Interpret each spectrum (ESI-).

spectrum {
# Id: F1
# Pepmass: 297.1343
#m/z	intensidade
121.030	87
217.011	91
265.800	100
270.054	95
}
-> Ion formula probably C15H21O6-. This scan alone may not settle the call. The spectrum may be mixed. It comes off at 1.6 min. Collision energy 30.

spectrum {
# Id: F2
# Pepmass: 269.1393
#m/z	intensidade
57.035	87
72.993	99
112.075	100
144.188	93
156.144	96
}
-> Ion formula probably C14H21O5-. This scan alone may not settle the call. The spectrum may be mixed. It comes off at 1.6 min. Collision energy 30.

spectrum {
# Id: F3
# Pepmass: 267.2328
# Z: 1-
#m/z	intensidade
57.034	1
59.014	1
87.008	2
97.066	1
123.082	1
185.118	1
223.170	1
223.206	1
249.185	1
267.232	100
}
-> Ion C17H31O2-, likely [M-H]- of C17H32O2; structure open. It comes off at 1.6 min. Collision energy 30.

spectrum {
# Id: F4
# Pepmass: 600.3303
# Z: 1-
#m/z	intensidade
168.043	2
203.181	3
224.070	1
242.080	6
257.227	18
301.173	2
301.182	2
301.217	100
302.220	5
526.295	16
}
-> A weak lead: LPC 20:5, C28H48NO7P, [M+CH3COO]-. It comes off at 1.6 min. Collision energy 30.

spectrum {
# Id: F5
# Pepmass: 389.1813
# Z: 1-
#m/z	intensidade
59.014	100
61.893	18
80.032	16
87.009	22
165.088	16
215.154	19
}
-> Ion formula probably C18H29O9-. The spectrum may be mixed. It comes off at 1.6 min. Collision energy 30.

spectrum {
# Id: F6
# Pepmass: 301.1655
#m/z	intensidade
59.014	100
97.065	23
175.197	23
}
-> Ion formula probably C15H25O6-. The spectrum may be mixed. It comes off at 1.6 min. Collision energy 30.

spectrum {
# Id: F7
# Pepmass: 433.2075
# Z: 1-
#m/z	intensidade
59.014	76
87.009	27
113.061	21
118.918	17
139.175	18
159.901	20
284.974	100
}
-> Ion formula probably C20H33O10-. This scan alone may not settle the call. The spectrum may be mixed. It comes off at 1.6 min. Collision energy 30.

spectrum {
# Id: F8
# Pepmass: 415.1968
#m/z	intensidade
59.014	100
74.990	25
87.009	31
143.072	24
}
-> Ion formula probably C20H31O9-. The spectrum may be mixed. It comes off at 1.6 min. Collision energy 30.

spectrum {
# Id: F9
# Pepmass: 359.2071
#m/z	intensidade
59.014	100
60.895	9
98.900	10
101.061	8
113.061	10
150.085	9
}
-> Ion formula probably C18H31O7-. The spectrum may be mixed. It comes off at 1.6 min. Collision energy 30.

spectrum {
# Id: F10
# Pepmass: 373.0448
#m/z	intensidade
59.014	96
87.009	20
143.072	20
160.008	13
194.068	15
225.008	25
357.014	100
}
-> Candidate ion formulas, none certain: C12H13N4O8S- (score 0.09, explains 80%). The spectrum may be mixed. It comes off at 1.6 min. Collision energy 30.

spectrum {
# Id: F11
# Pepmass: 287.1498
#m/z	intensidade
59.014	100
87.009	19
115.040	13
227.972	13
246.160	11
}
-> Ion formula probably C14H23O6-. The spectrum may be mixed. It comes off at 1.6 min. Collision energy 30.

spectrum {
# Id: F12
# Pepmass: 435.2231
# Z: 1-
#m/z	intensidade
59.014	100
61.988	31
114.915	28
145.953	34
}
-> Ion formula probably C20H35O10-. It comes off at 1.6 min. Collision energy 30.

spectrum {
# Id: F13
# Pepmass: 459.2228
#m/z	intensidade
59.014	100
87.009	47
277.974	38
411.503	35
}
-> Ion formula probably C22H35O10-. This scan alone may not settle the call. The spectrum may be mixed. It comes off at 1.6 min. Collision energy 30.

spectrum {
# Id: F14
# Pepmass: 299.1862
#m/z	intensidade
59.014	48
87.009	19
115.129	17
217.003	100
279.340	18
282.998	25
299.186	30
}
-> Ion formula probably C16H27O5-. This scan alone may not settle the call. The spectrum may be mixed. It comes off at 1.6 min. Collision energy 30.

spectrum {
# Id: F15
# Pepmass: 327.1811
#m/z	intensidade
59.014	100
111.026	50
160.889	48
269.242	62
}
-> Ion formula probably C17H27O6-. This scan alone may not settle the call. The spectrum may be mixed. It comes off at 1.6 min. Collision energy 30.

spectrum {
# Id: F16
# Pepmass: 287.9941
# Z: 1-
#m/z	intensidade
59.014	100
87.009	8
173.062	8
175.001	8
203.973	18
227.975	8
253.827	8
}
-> Candidate ion formulas, none certain: C8H8N3O5P2- (score 0.55, explains 70%). If right, neutral C8H9N3O5P2, [M-H]-. It comes off at 1.7 min. Collision energy 30.

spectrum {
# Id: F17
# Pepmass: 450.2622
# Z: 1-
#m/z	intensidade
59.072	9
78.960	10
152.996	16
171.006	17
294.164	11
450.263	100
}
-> Ion formula probably C21H41NO7P-. It comes off at 1.7 min. Collision energy 30.
Structure candidates for C21H42NO7P [M-H]-, most likely first: 18% [(2R)-2-aminooxy-3-phosphonooxypropyl] (Z)-octadec-9-enoate, CCCCCCCCC=CCCCCCCCC(=O)OCC(COP(=O)(O)O)ON; 82% not listed

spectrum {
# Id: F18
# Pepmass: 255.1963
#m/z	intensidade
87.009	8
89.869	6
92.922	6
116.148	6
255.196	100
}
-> Composition C15H27O3-; not identified further. The spectrum may be mixed. It comes off at 1.7 min. Collision energy 30.

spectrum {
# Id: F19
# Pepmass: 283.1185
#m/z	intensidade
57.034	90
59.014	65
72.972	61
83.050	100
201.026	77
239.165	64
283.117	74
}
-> Ion formula probably C14H19O6-. This scan alone may not settle the call. The spectrum may be mixed. It comes off at 1.7 min. Collision energy 30.

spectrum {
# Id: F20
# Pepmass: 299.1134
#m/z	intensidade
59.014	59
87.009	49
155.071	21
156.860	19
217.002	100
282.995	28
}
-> Composition C14H19O7-; not identified further. Another ion of the same compound would help confirm this. The spectrum may be mixed. It comes off at 1.7 min. Collision energy 30.

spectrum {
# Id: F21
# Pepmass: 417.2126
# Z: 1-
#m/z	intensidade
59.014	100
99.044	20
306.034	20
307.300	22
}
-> Ion formula probably C20H33O9-. The spectrum may be mixed. It comes off at 1.7 min. Collision energy 30.

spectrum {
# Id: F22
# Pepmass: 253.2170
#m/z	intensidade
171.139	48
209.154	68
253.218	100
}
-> Composition C16H29O2-; not identified further. This scan alone may not settle the call. The spectrum may be mixed. It comes off at 1.7 min. Collision energy 30.

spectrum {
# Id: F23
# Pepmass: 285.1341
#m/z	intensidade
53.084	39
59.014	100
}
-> Composition C14H21O6-; not identified further. This scan alone may not settle the call. The spectrum may be mixed. It comes off at 1.7 min. Collision energy 30.

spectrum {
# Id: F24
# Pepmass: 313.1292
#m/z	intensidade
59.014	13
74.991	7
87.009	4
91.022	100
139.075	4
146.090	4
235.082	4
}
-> Ion formula probably C15H21O7-. This scan alone may not settle the call. Some main peaks are unassigned, so the spectrum may be mixed. The spectrum may be mixed. It comes off at 1.7 min. Collision energy 30.

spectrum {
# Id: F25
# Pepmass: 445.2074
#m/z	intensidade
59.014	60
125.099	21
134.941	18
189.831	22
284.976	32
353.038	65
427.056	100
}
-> Reads as metal adduct ion. The spectrum may be mixed. It comes off at 1.7 min. Collision energy 30.

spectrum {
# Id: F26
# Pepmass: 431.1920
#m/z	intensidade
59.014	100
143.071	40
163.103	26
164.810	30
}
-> Ion formula probably C20H31O10-. The spectrum may be mixed. It comes off at 1.7 min. Collision energy 30.

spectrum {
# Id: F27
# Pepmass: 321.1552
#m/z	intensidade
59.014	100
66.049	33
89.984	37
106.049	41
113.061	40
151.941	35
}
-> Ion formula probably C14H25O8-. This scan alone may not settle the call. Some main peaks are unassigned, so the spectrum may be mixed. It comes off at 1.7 min. Collision energy 30.

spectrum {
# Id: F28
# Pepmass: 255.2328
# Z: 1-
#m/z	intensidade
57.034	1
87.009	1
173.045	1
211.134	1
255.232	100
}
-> Ion formula probably C16H31O2-. This scan alone may not settle the call. It comes off at 1.7 min. Collision energy 30.

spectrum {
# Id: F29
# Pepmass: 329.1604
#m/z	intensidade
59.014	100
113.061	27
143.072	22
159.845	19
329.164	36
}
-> Ion formula probably C16H25O7-. The spectrum may be mixed. It comes off at 1.7 min. Collision energy 30.

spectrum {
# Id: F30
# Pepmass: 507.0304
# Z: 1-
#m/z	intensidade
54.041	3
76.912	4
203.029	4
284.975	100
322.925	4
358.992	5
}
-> Reads as inorganic or metal-containing ion. It comes off at 1.7 min. Collision energy 30.

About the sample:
Organism or sample type: Caenorhabditis elegans
Mass spectrometer: Thermo Orbitrap ID-X Tribrid
Sample: genotype: wild type; medium: NGM plates with OP50, 51 mM NaCl; time: day 1 adult; material: whole worms (day 1 adults); method: negative mode lipidomics, C18; sample source: C.Elegans tissue
Data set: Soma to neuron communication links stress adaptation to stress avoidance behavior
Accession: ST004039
